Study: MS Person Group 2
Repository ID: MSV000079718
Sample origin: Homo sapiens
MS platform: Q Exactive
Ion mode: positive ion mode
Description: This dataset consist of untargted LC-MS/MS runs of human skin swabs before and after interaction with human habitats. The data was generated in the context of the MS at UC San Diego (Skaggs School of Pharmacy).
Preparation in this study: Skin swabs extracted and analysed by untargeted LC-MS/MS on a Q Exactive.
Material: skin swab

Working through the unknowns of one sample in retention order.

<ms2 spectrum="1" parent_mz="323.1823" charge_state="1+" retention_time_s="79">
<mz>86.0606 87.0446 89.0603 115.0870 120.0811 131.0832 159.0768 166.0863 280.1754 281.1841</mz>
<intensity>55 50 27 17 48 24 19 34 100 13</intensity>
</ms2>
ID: Small ions: 120.0811 C8H10N+, 87.0446 C4H7O2+, 86.0606 C4H8NO+. Often a marker: 120.0811 (phenylalanine immonium); isomers are possible.

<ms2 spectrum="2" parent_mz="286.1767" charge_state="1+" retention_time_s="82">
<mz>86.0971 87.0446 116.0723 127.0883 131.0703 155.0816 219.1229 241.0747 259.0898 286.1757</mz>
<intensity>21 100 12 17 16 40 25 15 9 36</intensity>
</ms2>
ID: Small ions: 155.0816 C7H11N2O2+, 87.0446 C4H7O2+, 86.0971 C5H12N+. Often a marker: 86.0971 (leucine or isoleucine immonium); isomers are possible.

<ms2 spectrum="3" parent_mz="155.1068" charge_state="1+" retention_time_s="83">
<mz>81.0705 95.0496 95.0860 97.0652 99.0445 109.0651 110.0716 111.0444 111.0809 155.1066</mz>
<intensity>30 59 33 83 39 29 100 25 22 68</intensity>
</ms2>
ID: Likely formula C9H14O2 ([M+H]+, ion C9H15O2+).

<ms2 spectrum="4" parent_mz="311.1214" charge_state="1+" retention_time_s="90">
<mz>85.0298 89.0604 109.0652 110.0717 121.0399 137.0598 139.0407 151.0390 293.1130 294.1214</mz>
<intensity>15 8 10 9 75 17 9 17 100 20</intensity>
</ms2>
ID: Small ions: 109.0652 C7H9O+, 89.0604 C4H9O2+.

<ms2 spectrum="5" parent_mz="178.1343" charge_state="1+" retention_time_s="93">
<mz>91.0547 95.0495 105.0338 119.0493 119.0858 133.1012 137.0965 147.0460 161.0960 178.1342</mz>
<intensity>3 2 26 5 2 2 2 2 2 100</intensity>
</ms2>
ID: Ion formula probably C10H16N3+. The call may need more than this one scan.

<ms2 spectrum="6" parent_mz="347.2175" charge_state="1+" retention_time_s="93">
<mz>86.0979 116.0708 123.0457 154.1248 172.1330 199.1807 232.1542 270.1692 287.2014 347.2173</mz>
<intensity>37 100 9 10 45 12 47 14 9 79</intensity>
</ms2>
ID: Formula candidates: C16H31N2O6+ 0.18. Small ions: 116.0708 C5H10NO2+.

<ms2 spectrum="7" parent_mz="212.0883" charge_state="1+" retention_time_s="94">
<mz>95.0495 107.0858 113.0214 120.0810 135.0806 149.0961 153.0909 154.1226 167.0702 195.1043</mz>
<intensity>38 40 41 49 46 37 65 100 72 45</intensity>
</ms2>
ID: Small ions: 149.0961 C10H13O+, 135.0806 C9H11O+.

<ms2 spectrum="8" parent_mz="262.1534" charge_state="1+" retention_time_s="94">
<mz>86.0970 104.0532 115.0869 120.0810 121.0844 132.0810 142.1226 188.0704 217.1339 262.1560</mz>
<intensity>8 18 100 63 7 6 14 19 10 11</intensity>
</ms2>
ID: Fragments: 188.0704 C11H10NO2+, 120.0810 C8H10N+, 115.0869 C5H11N2O+. Ion formula probably C14H20N3O2+.

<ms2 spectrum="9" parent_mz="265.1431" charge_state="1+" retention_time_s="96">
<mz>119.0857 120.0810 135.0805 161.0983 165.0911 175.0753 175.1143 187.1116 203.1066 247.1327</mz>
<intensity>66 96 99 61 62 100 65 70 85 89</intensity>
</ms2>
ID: Losses from the precursor: H2O to 247.1327, C6H10O4 to 119.0857. Small ions: 135.0805 C9H11O+, 120.0810 C8H10N+, 119.0857 C9H11+. Often a marker: 120.0810 (phenylalanine immonium); isomers are possible.

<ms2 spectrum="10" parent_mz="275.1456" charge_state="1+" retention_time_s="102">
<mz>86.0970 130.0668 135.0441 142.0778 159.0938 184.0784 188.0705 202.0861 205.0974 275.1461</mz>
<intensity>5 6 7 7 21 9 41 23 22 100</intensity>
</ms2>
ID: Unknown.

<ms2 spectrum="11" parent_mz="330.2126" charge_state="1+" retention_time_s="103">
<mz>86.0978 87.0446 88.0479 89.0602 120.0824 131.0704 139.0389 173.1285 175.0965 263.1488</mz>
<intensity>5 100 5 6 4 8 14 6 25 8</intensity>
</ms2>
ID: Small ions: 89.0602 C4H9O2+, 87.0446 C4H7O2+.

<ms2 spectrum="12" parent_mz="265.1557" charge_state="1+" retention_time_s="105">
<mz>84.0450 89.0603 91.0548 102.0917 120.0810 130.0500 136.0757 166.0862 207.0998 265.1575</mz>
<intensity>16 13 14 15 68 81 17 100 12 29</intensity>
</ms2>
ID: Likely formula C14H20N2O3 ([M+H]+, ion C14H21N2O3+).

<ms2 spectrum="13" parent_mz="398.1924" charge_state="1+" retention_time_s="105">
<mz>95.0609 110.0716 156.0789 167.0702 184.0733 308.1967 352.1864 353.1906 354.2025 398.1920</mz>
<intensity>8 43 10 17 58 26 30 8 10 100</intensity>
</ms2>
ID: Formula candidates: C18H28N3O7+ 0.70. Top candidate: [M+H]+ of C18H27N3O7. Losses from the precursor: CO2 to 354.2025, CH2O2 to 352.1864. Small ions: 95.0609 C5H7N2+.

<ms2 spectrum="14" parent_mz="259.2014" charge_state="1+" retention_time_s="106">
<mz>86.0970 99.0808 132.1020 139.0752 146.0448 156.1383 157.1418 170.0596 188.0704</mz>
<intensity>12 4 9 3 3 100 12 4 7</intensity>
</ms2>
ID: Assigned ions: 156.1383 C9H18NO+, 132.1020 C6H14NO2+, 86.0970 C5H12N+. Ion formula probably C13H27N2O3+.
Possible structures for C13H26N2O3 [M+H]+ (probability): 0.44 2-[3-(hexanoylamino)propyl-dimethylazaniumyl]acetate, CCCCCC(=O)NCCC[N+](C)(C)CC(=O)[O-] | 0.56 none of these

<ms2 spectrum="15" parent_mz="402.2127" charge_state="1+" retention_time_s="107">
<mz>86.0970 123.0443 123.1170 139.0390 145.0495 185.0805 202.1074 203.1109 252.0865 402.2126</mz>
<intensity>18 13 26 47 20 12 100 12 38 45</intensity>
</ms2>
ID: Likely formula C19H31NO8 ([M+H]+, ion C19H32NO8+).
Possible structures for C19H31NO8 [M+H]+ (probability): 0.21 CC1(C)CC(OC(=O)CCC(=O)O)CC(C)(C)N1CCOC(=O)CCC(=O)O (in silico) | 0.79 none of these
